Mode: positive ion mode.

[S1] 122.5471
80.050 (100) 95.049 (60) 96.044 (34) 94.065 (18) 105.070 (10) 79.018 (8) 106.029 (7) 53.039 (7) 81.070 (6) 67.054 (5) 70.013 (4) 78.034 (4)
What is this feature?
Unknown. tR 2.3 min.

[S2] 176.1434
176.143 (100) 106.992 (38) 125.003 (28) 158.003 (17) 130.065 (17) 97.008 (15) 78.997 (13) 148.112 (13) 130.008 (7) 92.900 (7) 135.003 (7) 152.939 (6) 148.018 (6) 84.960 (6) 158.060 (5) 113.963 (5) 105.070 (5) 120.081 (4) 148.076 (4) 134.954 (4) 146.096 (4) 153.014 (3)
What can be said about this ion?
Losses from the precursor: C2H4 to 148.112, C4H8 to 120.081. Small ions: 148.112 C10H14N+, 146.096 C10H12N+, 120.081 C8H10N+, 105.070 C8H9+. tR 2.4 min.

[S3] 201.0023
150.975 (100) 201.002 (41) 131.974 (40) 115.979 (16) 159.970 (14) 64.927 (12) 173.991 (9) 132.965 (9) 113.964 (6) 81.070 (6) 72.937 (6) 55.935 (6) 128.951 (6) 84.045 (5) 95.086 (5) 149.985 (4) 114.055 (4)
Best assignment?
Likely inorganic or metal-containing ion. tR 2.4 min.

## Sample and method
Acquired on: Q Exactive
Method: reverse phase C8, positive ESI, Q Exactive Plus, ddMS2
Run type: blank
Title: Mice GIMap Large-Intestine Positive
MassIVE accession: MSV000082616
